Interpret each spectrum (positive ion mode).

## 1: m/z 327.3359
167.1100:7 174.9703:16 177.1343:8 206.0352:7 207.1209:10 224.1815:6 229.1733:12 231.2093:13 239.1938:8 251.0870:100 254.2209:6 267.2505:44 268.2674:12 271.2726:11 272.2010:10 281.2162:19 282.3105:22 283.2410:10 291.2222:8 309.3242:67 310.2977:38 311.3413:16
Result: Best ion formula, uncertain: C20H43N2O+. This scan alone may not settle the call. Observed at 1522 s.

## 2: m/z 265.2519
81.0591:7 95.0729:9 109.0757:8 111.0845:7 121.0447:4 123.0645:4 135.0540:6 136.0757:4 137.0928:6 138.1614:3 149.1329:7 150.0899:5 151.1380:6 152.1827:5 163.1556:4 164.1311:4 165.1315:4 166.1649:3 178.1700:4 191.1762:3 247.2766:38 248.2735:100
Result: Best ion formula, uncertain: C18H33O+. This ion alone may not settle the call. Observed at 1522 s.

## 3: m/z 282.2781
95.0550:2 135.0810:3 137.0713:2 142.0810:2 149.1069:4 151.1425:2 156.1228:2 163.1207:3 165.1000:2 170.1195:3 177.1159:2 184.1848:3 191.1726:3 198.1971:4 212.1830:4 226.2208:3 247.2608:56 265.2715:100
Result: The ion is C18H36NO+. This scan alone may not settle the call. Much of the strong signal is not assigned to this ion. Observed at 1533 s.

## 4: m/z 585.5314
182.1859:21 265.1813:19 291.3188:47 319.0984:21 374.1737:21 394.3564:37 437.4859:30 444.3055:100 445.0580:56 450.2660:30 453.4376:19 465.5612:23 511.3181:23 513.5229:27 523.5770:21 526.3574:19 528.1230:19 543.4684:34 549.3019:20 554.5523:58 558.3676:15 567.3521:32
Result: The ion is C36H70N2NaO2+. This ion alone may not settle the call. Much of the strong signal is not assigned to this ion. Observed at 1534 s.

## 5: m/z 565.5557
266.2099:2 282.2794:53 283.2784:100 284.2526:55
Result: Best ion formula, uncertain: C36H71N2O2+. The selected precursor is its M+2 isotope peak. Observed at 1534 s.

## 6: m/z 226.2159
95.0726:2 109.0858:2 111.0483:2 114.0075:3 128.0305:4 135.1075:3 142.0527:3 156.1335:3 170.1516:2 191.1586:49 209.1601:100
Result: The ion is C14H28NO+. This scan alone may not settle the call. Much of the strong signal is not assigned to this ion. Observed at 1535 s.

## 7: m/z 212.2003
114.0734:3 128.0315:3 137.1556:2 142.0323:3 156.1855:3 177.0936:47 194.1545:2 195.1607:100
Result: Best ion formula, uncertain: C13H26NO+. Observed at 1536 s.

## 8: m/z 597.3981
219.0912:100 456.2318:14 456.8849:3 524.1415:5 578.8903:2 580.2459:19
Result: [M+NH4]+ of C34H49N3O5; best candidate, uncertain: Cn1c(=O)n(Cc2cc(C(C)(C)C)c(O)c(C(C)(C)C)c2)c(=O)n(Cc2cc(C(C)(C)C)c(O)c(C(C)(C)C)c2)c1=O. This ion alone may not settle the call. Observed at 1540 s.

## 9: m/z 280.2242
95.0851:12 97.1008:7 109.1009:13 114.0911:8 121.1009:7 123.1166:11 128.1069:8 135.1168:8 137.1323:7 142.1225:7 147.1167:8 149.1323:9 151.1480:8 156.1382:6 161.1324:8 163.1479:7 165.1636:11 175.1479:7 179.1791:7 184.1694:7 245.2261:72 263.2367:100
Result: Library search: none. Formula: undetermined. Small ions: 156.1382 C9H18NO+, 142.1225 C8H16NO+, 128.1069 C7H14NO+, 114.0911 C6H12NO+, 97.1008 C7H13+. Observed at 1540 s.

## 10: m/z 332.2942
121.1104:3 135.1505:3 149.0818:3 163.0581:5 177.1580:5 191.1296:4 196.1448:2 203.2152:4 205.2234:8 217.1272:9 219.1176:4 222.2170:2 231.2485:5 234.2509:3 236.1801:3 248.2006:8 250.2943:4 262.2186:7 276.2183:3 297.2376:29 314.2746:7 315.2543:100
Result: The ion is C22H38NO+. This scan alone may not settle the call. Observed at 1549 s.

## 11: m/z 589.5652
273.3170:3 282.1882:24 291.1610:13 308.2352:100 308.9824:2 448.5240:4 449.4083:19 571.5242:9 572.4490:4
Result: Best ion formula, uncertain: C38H73N2O2+. This scan alone may not settle the call. Observed at 1553 s.

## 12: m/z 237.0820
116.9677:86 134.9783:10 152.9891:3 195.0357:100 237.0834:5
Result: Probably not a sample metabolite as such: calcium adduct ion, CaC8H21O3S+. Observed at 1556 s.

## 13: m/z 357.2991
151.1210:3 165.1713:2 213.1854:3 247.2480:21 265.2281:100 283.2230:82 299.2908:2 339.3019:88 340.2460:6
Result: The ion is C21H41O4+. This scan alone may not settle the call. Much of the strong signal is not assigned to this ion. Observed at 1562 s.

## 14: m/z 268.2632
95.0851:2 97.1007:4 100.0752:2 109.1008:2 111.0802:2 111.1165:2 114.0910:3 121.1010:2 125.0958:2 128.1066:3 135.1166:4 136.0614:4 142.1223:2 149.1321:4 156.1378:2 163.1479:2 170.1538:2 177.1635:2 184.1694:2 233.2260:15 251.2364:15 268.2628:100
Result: A weak lead: FA 17:1 amide, C17H33NO, [M+H]+. Observed at 1562 s.

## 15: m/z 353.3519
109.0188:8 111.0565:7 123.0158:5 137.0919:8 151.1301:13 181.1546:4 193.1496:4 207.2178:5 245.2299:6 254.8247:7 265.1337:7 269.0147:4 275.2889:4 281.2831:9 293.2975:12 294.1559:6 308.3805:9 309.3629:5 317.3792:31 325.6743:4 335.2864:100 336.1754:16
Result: Best ion formula, uncertain: C22H45N2O+. This scan alone may not settle the call. Observed at 1570 s.

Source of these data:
Organism or sample type: Homo sapiens
MS platform: LTQ Orbitrap Velos
This injection: method: lipidomics, positive mode; treatment: MERS-CoV delta16 mutant infection; time: 3 hours; material: Calu-3 2B4 cells
Project: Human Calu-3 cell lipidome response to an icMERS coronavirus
